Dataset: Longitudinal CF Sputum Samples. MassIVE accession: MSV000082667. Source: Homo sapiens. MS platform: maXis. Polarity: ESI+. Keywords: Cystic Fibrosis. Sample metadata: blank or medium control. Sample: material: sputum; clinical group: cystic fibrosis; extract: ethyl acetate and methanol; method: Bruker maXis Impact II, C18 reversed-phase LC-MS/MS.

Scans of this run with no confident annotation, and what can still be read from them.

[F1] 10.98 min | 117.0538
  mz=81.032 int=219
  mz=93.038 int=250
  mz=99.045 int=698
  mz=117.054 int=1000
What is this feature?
Ion C5H9O3+, likely [M+H]+ of C5H8O3; structure open. Estimated probability 0.89.
Fragment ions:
  117.054 C5H9O3+ precursor
  99.045 C5H7O2+ (H2O lost)
  81.032 C5H5O+ (2 H2O lost)

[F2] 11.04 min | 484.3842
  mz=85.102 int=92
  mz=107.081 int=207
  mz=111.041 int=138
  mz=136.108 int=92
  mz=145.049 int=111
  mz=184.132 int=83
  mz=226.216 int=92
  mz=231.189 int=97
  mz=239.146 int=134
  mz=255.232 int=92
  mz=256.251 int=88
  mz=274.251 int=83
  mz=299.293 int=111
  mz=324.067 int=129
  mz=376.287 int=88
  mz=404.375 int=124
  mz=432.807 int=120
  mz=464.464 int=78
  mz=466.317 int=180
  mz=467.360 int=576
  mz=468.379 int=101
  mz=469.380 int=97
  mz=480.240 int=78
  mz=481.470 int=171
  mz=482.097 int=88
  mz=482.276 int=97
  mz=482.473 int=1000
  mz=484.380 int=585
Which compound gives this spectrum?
Mass differences fit NH3 to 467.360. Small ions: 85.102 C6H13+. No formula scored well. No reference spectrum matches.

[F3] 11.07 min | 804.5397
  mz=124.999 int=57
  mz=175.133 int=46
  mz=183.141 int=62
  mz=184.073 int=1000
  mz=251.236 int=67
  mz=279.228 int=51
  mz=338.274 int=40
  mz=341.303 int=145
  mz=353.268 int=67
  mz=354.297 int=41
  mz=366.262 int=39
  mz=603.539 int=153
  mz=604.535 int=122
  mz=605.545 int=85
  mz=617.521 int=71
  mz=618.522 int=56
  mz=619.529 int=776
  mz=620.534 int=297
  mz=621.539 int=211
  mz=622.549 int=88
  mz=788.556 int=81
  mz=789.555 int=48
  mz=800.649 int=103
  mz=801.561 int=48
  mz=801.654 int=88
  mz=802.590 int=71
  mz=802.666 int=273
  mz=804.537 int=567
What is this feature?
Probably PS 36:2;O, C42H78NO11P, as [M+H]+. Estimated probability 0.87.
Fragment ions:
  804.537 C42H79NO11P+ precursor
  619.529 C39H71O5+
  618.522 C35H73NO5P+
  354.297 C21H40NO3+
  353.268 C21H37O4+
  341.303 C21H41O3+
  251.236 C17H31O+
  184.073 C5H15NO4P+
  175.133 C9H19O3+
  124.999 C2H6O4P+

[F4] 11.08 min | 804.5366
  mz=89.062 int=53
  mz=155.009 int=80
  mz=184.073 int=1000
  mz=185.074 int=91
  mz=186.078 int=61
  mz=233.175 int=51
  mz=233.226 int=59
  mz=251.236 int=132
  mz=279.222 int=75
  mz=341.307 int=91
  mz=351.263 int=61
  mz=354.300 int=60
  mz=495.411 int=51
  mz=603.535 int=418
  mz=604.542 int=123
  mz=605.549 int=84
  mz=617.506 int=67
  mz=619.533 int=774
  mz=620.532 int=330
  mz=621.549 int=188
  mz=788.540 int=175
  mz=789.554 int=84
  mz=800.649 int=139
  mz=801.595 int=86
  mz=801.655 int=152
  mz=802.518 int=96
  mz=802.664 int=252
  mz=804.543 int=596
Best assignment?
Probably PS 36:2;O, C42H78NO11P, as [M+H]+. Estimated probability 0.87.
Fragment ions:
  804.543 C42H79NO11P+ precursor
  621.549 C39H73O5+
  620.532 C35H75NO5P+
  619.533 C39H71O5+
  617.506 C39H70O3P+
  605.549 C39H73O4+
  604.542 C35H75NO4P+
  603.535 C39H71O4+
  495.411 C27H60O5P+
  354.300 C21H40NO3+
  351.263 C18H40O4P+
  251.236 C17H31O+
  233.226 C17H29+
  233.175 C12H25O4+
  184.073 C5H15NO4P+
  155.009 C3H8O5P+

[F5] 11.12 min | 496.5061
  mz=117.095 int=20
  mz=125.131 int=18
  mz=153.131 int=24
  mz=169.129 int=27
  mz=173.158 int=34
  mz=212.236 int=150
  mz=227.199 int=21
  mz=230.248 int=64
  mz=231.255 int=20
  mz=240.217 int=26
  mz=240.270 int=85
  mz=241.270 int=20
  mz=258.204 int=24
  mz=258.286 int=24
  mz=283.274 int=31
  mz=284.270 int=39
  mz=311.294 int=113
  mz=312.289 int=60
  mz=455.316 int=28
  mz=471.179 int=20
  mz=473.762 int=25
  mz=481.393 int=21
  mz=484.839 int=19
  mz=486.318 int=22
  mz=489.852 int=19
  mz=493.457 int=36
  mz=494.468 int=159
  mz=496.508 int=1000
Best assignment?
Small ions: 125.131 C9H17+. No formula scored well. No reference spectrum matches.

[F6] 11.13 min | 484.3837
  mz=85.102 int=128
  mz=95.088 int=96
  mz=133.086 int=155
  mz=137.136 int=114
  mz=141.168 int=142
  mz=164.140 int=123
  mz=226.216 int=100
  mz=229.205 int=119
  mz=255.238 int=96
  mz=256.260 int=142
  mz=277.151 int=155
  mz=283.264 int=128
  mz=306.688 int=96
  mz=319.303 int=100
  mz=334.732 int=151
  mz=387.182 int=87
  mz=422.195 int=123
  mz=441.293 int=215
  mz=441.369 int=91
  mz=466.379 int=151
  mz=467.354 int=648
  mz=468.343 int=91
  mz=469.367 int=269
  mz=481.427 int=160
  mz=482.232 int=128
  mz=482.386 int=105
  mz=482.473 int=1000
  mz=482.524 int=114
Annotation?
Mass differences fit NH3 to 467.354. Small ions: 85.102 C6H13+. No formula scored well. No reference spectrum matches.

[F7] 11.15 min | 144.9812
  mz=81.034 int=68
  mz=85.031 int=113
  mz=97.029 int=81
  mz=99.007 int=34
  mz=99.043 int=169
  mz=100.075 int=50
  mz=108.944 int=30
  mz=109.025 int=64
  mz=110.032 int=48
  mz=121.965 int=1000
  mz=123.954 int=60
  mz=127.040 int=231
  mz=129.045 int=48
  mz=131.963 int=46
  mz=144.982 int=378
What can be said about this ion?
Likely inorganic or metal-containing ion. This scan alone may not settle the call. Estimated probability 0.78.

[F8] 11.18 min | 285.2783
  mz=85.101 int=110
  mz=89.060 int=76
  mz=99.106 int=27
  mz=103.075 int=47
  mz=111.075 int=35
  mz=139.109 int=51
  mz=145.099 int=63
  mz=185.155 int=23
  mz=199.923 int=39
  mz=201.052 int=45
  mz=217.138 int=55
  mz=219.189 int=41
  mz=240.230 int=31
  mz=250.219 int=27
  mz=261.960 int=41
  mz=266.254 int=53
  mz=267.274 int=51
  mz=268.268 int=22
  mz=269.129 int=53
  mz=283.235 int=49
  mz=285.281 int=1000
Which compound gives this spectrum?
Ion C18H37O2+, likely [M+H]+ of C18H36O2; structure open.

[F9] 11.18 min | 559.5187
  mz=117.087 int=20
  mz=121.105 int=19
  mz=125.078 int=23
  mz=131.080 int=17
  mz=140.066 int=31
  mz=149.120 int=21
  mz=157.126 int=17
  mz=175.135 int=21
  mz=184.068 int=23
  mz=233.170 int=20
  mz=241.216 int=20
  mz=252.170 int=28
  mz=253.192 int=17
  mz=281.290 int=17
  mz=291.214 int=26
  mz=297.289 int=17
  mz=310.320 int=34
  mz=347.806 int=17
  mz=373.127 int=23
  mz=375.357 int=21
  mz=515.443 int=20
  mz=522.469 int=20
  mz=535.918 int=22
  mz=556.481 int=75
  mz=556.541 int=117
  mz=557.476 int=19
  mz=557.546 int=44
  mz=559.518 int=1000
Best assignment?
Ion formula C34H68N2NaO2+; adduct and structure open. This ion alone may not settle the call.

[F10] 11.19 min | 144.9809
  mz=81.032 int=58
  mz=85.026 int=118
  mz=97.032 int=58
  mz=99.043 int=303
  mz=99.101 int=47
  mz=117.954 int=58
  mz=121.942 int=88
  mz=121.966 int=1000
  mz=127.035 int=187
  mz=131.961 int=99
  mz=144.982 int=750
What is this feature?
Likely inorganic or metal-containing ion. Estimated probability 0.80.

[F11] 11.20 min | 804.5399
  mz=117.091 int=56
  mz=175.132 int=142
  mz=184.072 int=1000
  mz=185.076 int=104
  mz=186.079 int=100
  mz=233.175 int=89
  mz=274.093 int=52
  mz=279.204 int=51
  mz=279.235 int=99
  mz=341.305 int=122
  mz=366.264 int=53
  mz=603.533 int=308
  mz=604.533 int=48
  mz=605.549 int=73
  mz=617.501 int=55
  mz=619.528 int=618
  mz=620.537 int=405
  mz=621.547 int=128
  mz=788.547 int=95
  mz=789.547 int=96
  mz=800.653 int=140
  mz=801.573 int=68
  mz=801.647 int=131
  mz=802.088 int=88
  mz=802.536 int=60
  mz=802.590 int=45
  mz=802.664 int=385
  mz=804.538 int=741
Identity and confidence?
Probably PS 36:2;O, C42H78NO11P, as [M+H]+. Estimated probability 0.87.
Fragment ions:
  804.538 C42H79NO11P+ precursor
  621.547 C39H73O5+
  620.537 C35H75NO5P+
  619.528 C39H71O5+
  605.549 C39H73O4+
  603.533 C39H71O4+
  366.264 C21H36NO4+
  341.305 C21H41O3+
  274.093 C11H16NO7+
  233.175 C12H25O4+
  184.072 C5H15NO4P+
  175.132 C9H19O3+
  117.091 C6H13O2+

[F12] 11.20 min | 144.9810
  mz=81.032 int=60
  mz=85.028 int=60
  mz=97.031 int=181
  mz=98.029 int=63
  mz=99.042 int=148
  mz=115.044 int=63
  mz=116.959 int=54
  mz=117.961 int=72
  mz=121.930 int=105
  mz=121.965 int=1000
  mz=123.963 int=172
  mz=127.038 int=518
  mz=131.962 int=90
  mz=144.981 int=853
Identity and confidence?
Likely inorganic or metal-containing ion. This scan alone may not settle the call. Estimated probability 0.78.

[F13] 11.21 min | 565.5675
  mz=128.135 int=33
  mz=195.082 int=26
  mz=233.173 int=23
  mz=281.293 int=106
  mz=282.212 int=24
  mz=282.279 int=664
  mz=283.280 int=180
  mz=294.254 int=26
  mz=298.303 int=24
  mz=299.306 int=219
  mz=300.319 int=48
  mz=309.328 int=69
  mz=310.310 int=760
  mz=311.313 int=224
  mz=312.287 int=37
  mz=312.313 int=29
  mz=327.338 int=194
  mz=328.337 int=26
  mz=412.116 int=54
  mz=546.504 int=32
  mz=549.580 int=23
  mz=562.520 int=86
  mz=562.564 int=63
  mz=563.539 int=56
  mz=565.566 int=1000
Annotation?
[M+H]+ of C36H72N2O2; a weak lead is N-[2-(hexadecanoylamino)ethyl]octadecanamide, CCCCCCCCCCCCCCCCCC(=O)NCCNC(=O)CCCCCCCCCCCCCCC or something close to it. Estimated probability 0.52.
Structure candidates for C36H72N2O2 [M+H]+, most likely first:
  41% N-[2-(hexadecanoylamino)ethyl]octadecanamide, CCCCCCCCCCCCCCCCCC(=O)NCCNC(=O)CCCCCCCCCCCCCCC
  59% none of these
Fragment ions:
  565.566 C36H73N2O2+ precursor
  327.338 C20H43N2O+
  312.287 C19H38NO2+
  310.310 C20H40NO+
  309.328 C20H41N2+
  299.306 C18H39N2O+
  282.279 C18H36NO+
  281.293 C18H37N2+

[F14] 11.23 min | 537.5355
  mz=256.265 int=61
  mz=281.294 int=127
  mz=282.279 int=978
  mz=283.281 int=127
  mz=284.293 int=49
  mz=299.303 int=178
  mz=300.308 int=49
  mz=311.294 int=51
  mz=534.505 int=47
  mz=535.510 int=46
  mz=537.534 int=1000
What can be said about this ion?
[M+H]+ of C34H68N2O2; a weak lead is N-[2-(hexadecanoylamino)ethyl]hexadecanamide, CCCCCCCCCCCCCCCC(=O)NCCNC(=O)CCCCCCCCCCCCCCC or something close to it. Class: Fatty Acyls. Estimated probability 0.50.
Structure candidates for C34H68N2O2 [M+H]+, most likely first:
  39% N-[2-(hexadecanoylamino)ethyl]hexadecanamide, CCCCCCCCCCCCCCCC(=O)NCCNC(=O)CCCCCCCCCCCCCCC
  61% none of these
Fragment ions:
  537.534 C34H69N2O2+ precursor
  311.294 C20H39O2+
  299.303 C18H39N2O+
  284.293 C18H38NO+
  282.279 C18H36NO+
  281.294 C18H37N2+
  256.265 C16H34NO+

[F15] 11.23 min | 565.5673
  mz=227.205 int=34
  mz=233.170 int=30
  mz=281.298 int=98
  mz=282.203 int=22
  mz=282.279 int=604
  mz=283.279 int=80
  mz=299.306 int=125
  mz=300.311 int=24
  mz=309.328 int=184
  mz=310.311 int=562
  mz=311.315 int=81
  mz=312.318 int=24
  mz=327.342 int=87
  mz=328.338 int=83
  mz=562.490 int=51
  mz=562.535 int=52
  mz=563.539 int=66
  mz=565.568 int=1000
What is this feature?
Ion formula probably C36H73N2O2+. The call may need more than this one scan. Estimated probability 0.68.
Structure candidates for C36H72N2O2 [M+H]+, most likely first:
  10% N-[2-(hexadecanoylamino)ethyl]octadecanamide, CCCCCCCCCCCCCCCCCC(=O)NCCNC(=O)CCCCCCCCCCCCCCC
  4% CCCCCCCCCCCCCCCC(=O)NCCN(CC)C(=O)CCCCCCCCCCCCCCC (in silico)
  86% none of these
Fragment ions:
  565.568 C36H73N2O2+ precursor
  310.311 C20H40NO+
  309.328 C20H41N2+
  299.306 C18H39N2O+
  282.279 C18H36NO+
